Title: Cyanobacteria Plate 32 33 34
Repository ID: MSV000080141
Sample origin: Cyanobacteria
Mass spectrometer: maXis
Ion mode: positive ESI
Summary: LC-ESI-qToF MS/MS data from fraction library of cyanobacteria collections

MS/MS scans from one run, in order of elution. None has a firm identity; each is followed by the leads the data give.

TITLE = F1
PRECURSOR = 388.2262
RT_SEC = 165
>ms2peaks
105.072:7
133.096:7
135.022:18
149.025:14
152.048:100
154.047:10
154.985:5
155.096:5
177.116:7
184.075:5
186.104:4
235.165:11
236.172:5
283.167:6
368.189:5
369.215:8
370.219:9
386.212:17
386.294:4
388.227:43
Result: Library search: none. Tentative formulas, best first: C18H34N3O4S+, score 0.27.

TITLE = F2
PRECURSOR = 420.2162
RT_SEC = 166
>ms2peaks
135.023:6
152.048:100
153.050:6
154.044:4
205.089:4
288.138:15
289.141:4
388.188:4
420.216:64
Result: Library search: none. Tentative formulas, best first: C18H34N3O6S+, score 0.76. Top candidate: [M+H]+ of C18H33N3O6S. If C18H34N3O6S+: assigned ions: 288.138 C12H22N3O3S+, 205.089 C9H17O3S+, 154.044 C6H8N3S+, 152.048 C3H10N3O2S+.

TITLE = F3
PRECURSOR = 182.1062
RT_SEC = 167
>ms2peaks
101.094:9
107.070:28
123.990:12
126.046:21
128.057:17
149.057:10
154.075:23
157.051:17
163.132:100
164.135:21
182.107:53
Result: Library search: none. No confident formula. Precursor loses C2H4 to 154.075.

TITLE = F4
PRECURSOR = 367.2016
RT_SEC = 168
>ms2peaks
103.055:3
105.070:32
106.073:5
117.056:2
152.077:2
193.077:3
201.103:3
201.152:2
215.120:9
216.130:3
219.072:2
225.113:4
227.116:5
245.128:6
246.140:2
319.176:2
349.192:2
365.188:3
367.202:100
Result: Ion C22H27N2O3+, likely [M+H]+ of C22H26N2O3; structure open.
Annotated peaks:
  m/z 103.055 C8H7+
  m/z 105.070 C8H9+
  m/z 193.077 C13H9N2+
  m/z 201.103 C12H13N2O+
  m/z 245.128 C14H17N2O2+
  m/z 349.192 C22H25N2O2+
  m/z 367.202 C22H27N2O3+ (precursor)

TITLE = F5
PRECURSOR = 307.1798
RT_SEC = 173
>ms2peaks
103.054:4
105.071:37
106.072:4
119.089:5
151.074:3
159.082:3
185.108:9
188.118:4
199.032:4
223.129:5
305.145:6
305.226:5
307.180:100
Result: Tentative composition C20H23N2O+. This scan alone may not settle the call.

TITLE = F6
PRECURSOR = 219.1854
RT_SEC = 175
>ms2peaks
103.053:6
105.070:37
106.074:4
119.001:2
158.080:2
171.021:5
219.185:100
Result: Tentative composition C14H23N2+. The call may need more than this one scan.
Annotated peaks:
  m/z 103.053 C8H7+
  m/z 105.070 C8H9+
  m/z 219.185 C14H23N2+ (precursor)

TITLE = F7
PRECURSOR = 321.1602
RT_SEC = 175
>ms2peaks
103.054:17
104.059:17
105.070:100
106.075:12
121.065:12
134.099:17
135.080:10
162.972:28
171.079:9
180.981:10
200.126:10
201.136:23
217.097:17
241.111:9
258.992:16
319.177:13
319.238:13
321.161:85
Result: Ion C20H21N2O2+, likely [M+H]+ of C20H20N2O2; structure open.
Annotated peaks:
  m/z 103.054 C8H7+
  m/z 105.070 C8H9+
  m/z 121.065 C8H9O+
  m/z 135.080 C9H11O+
  m/z 217.097 C12H13N2O2+
  m/z 321.161 C20H21N2O2+ (precursor)

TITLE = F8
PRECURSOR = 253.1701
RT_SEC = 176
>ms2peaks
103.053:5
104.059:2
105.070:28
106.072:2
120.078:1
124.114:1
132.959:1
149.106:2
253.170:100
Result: Ion C17H21N2+, likely [M+H]+ of C17H20N2; structure open. This scan alone may not settle the call.
Annotated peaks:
  m/z 105.070 C8H9+
  m/z 253.170 C17H21N2+ (precursor)

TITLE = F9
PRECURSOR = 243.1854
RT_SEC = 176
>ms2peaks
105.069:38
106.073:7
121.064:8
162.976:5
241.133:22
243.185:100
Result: Tentative composition C16H23N2+.

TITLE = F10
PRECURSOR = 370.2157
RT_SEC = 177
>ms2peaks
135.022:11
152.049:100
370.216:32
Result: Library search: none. Tentative formulas, best first: C18H32N3O3S+, score 0.76. Top candidate: [M+H]+ of C18H31N3O3S.

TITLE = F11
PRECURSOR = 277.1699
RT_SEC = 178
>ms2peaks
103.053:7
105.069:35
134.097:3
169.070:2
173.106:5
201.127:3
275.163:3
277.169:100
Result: Tentative composition C19H21N2+. This scan alone may not settle the call.
Annotated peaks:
  m/z 105.069 C8H9+
  m/z 134.097 C9H12N+

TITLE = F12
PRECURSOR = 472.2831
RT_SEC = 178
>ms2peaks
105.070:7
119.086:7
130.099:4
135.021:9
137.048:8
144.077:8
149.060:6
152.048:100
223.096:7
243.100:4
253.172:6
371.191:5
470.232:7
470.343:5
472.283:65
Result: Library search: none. No confident formula. By mass alone: 144.077 C5H10N3O2+, 119.086 C9H11+, 105.070 C8H9+.

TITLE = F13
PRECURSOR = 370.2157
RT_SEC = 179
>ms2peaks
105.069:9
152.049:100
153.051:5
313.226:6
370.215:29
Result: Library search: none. Tentative formulas, best first: C18H32N3O3S+, score 0.20. By mass alone: 105.069 C8H9+.

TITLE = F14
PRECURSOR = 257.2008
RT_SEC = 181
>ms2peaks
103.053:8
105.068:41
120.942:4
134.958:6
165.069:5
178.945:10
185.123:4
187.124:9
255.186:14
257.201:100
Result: The ion is C17H25N2+. This scan alone may not settle the call.

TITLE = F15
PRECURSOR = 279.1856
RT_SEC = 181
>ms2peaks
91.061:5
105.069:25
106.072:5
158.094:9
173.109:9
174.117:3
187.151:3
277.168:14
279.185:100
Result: Tentative composition C19H23N2+. This scan alone may not settle the call.

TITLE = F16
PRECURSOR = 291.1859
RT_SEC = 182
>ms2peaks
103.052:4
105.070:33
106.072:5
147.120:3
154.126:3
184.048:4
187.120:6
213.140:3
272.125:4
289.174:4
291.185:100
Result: Ion C20H23N2+, likely [M+H]+ of C20H22N2; structure open. This scan alone may not settle the call.
Annotated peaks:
  m/z 105.070 C8H9+
  m/z 291.185 C20H23N2+ (precursor)

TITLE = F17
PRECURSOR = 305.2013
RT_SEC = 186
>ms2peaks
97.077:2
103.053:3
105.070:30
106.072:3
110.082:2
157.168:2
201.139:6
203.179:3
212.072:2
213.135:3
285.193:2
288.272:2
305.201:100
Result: Ion C21H25N2+, likely [M+H]+ of C21H24N2; structure open. This scan alone may not settle the call.
Annotated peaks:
  m/z 97.077 C5H9N2+
  m/z 105.070 C8H9+
  m/z 201.139 C13H17N2+
  m/z 305.201 C21H25N2+ (precursor)

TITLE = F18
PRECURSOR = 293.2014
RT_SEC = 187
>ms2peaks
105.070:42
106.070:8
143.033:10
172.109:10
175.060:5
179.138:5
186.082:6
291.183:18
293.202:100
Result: Ion C20H25N2+, likely [M+H]+ of C20H24N2; structure open.

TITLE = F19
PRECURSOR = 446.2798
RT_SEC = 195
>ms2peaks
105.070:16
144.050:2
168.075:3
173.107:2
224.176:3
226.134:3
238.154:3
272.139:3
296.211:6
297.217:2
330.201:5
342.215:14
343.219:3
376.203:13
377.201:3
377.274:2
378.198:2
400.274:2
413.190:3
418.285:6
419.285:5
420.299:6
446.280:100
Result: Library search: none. Tentative formulas, best first: C20H40N5O4S+, score 0.11. Precursor loses CO to 418.285, CH2O2 to 400.274. By mass alone: 173.107 C11H13N2+, 105.070 C8H9+.
